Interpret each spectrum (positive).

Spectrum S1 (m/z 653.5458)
59.0497|123 [C3H7O+] 60.0450|104 [C2H6NO+] 67.0547|116 [C5H7+] 81.0702|165 [C6H9+] 109.1016|101 [C8H13+] 171.0144|256 281.2953|246 [C18H37N2+] 282.2796|1000 [C18H36NO+] 283.2829|162 299.3064|183 [C18H39N2O+]
305.2952|151 [C20H37N2+] 306.2800|408 [C20H36NO+] 323.3061|192 [C20H39N2O+] 324.2908|176 [C20H38NO2+]
-> Likely formula C38H72N2O6 ([M+H]+, ion C38H73N2O6+). RT 379 s.

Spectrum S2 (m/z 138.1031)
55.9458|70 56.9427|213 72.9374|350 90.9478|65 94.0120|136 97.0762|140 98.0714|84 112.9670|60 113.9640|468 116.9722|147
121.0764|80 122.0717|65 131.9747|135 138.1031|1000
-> Composition C7H12N3+; not identified further. This scan alone may not settle the call. RT 463 s.

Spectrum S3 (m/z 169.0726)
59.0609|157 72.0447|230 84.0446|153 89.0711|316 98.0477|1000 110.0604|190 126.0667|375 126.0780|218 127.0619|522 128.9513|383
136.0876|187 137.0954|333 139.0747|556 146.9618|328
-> Likely formula C6H8N4O2 ([M+H]+, ion C6H9N4O2+). RT 402 s.

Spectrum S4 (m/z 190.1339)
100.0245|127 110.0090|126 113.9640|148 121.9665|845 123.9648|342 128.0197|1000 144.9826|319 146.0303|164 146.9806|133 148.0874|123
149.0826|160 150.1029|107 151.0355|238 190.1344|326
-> Best ion formula, uncertain: C11H16N3+. This spectrum alone may not be enough to confirm it. Some main peaks are unassigned, so the spectrum may be mixed. RT 463 s.

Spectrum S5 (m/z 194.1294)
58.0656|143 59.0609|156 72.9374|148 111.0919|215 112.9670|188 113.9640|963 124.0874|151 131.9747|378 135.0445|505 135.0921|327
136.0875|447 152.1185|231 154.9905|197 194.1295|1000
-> Best ion formula, uncertain: C10H16N3O+. This scan alone may not settle the call. RT 462 s.

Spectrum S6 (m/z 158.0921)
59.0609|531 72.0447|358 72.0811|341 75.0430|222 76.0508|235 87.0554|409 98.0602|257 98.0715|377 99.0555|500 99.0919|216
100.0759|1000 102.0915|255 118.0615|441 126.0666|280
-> Precursor loses CH4O to 126.0666, C2H4O2 to 98.0715. Tentative formulas, best first: C6H12N3O2+ 0.73. Top candidate: [M+H]+ of C6H11N3O2. Assuming C6H12N3O2+: assigned ions: 126.0666 C5H8N3O+, 118.0615 C3H8N3O2+, 102.0915 C5H12NO+, 100.0759 C5H10NO+, 99.0919 C5H11N2+, 99.0555 C4H7N2O+, 98.0715 C4H8N3+, 98.0602 C5H8NO+, 87.0554 C3H7N2O+, 72.0811 C4H10N+, 72.0447 C3H6NO+, 59.0609 C2H7N2+. RT 450 s.

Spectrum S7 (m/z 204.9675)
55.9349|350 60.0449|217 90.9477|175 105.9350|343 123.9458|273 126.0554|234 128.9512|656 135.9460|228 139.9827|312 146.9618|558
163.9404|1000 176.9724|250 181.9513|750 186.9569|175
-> Likely inorganic or metal-containing ion. RT 488 s.

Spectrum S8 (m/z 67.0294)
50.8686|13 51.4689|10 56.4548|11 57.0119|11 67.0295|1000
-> Best ion formula, uncertain: C3H3N2+. Possibly formed in the source. RT 439 s.

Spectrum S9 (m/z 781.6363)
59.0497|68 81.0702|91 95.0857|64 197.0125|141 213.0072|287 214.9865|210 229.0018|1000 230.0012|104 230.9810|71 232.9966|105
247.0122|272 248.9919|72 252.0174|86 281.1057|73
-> Fragments with one fitting formula: 95.0857 C7H11+, 81.0702 C6H9+, 59.0497 C3H7O+. RT 424 s.

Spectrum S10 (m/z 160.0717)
72.0448|202 [C3H6NO+ (loss of C2H4N2O2)] 72.0812|467 [C4H10N+ (loss of CN2O3)] 74.0604|128 [C3H8NO+ (loss of C2H2N2O2)] 76.0509|604 99.0919|98 100.0759|498 114.0552|112 114.0917|126 118.0615|1000 [C3H8N3O2+ (loss of C2H2O)] 118.0865|100
120.0561|458 120.0814|158 121.0638|169 142.0868|101
-> Likely formula C5H9N3O3 ([M+H]+, ion C5H10N3O3+). RT 389 s.

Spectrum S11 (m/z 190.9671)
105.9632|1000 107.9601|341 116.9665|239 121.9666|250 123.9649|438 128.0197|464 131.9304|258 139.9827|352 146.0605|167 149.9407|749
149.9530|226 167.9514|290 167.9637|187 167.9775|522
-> Likely inorganic or metal-containing ion. RT 486 s.

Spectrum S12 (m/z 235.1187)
124.0874|1000 [C6H10N3+] 148.0874|372 [C8H10N3+ (loss of C3H5NO2)] 152.0822|359 [C7H10N3O+ (loss of C4H5NO)] 175.0984|323 [C9H11N4+ (loss of C2H4O2)] 176.0824|719 [C9H10N3O+ (loss of C2H5NO)] 177.0776|322 [C8H9N4O+ (loss of C3H6O)] 177.1028|570 [C10H13N2O+ (loss of CH2N2O)] 178.0981|393 [C9H12N3O+ (loss of C2H3NO)] 189.8818|448 193.1093|800 [C9H13N4O+ (loss of C2H2O)]
194.0934|321 [C9H12N3O2+ (loss of C2H3N)] 194.1296|505 212.8976|469 235.1193|911 [C11H15N4O2+ (precursor)]
-> Best ion formula, uncertain: C11H15N4O2+. RT 461 s.

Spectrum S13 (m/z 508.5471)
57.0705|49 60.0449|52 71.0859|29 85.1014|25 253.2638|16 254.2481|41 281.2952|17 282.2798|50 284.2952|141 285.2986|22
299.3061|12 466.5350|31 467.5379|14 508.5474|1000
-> Tentative formulas, best first: C34H70NO+ 0.69. Top candidate: [M+H]+ of C34H69NO. Assuming C34H70NO+: fragment formulas: 466.5350 C32H68N+, 284.2952 C18H38NO+, 282.2798 C18H36NO+, 254.2481 C16H32NO+, 85.1014 C6H13+, 71.0859 C5H11+, 60.0449 C2H6NO+, 57.0705 C4H9+. RT 378 s.

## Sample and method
Organism or sample type: Mus musculus
Acquired on: Q Exactive
Material: feces
Project: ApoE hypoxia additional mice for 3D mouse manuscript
Keywords: bile acids, murine
